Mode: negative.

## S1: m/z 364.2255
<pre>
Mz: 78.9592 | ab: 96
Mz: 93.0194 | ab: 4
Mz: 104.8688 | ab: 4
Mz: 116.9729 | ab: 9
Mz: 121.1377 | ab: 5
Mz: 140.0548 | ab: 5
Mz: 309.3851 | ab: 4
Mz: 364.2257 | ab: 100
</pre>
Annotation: Tentatively the lipid SPBP 17:1;O2 (C17H36NO5P, [M-H]-).
Peaks:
  78.9592 O3P-
  364.2257 C17H35NO5P- (precursor)

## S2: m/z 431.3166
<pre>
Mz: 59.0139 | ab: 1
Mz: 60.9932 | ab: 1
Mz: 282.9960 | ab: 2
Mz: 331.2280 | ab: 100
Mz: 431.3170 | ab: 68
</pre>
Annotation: C27H43O4-; most likely C27H44O4 as [M-H]-. No structure assigned. Class: Steroids and steroid derivatives.
Peaks:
  331.2280 C21H31O3-
  431.3170 C27H43O4- (precursor)

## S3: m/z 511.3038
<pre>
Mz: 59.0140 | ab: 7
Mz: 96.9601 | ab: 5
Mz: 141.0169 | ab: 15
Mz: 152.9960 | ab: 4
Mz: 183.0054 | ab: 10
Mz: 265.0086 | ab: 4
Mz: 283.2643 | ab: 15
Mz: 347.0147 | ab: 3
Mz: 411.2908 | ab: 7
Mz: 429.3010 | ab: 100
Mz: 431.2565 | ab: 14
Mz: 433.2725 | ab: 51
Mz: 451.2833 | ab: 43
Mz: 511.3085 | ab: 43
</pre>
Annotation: Ion formula C24H48O9P-; adduct and structure open.

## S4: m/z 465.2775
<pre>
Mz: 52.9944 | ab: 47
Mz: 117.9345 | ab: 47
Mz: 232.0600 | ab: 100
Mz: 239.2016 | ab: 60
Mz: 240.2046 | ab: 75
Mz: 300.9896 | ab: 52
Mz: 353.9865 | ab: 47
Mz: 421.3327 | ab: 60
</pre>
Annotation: Ion formula C27H42ClO4-; adduct and structure open. Another ion of the same compound would help confirm this. Much of the strong signal is not assigned to this ion.

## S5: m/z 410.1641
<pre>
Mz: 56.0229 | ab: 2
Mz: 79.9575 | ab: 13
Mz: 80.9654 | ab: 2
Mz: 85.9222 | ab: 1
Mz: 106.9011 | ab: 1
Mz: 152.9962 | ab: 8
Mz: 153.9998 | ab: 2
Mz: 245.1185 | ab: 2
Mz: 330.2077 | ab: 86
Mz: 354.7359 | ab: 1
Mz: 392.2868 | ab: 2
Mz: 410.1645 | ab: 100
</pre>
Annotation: Tentative composition C20H28NO6S-.
Ranked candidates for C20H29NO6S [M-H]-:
  Sultroponium, C[N+]1(CCCS(=O)(=O)[O-])C2CCC1CC(OC(=O)C(CO)c1ccccc1)C2 0.11
  CCC=CCC1C(O)CCC1CC(=O)NCCc1ccc(OS(=O)(=O)O)cc1 (in silico) 0.05
  none of these 0.84
Peaks:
  330.2077 C20H28NO3- (SO3 lost)
  410.1645 C20H28NO6S- (precursor)

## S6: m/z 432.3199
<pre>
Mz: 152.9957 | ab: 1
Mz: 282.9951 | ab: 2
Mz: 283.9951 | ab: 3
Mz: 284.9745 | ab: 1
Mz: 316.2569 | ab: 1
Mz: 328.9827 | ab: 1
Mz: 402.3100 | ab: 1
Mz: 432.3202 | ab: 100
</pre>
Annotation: Ion formula C27H43O4-; adduct and structure open. The selected precursor is its M+1 isotope peak.

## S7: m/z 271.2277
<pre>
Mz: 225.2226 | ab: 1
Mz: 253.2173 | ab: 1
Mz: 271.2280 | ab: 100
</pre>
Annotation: Ion formula C16H31O3-; adduct and structure open. Class: Fatty Acyls.
Peaks:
  225.2226 C15H29O- (CH2O2 lost)
  253.2173 C16H29O2- (H2O lost)
  271.2280 C16H31O3- (precursor)

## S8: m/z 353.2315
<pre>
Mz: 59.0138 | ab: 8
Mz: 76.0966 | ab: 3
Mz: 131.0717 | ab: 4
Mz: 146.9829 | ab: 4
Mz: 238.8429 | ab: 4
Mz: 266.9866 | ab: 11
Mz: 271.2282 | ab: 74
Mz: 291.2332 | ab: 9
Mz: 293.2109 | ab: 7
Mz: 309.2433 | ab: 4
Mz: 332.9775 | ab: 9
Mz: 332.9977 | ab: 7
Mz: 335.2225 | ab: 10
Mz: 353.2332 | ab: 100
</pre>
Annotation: Tentative composition C20H33O5-.
Peaks:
  59.0138 C2H3O2-
  131.0717 C6H11O3-
  271.2282 C16H31O3- (C4H2O2 lost)
  291.2332 C19H31O2- (CH2O3 lost)
  309.2433 C19H33O3- (CO2 lost)
  335.2225 C20H31O4- (H2O lost)
  353.2332 C20H33O5- (precursor)
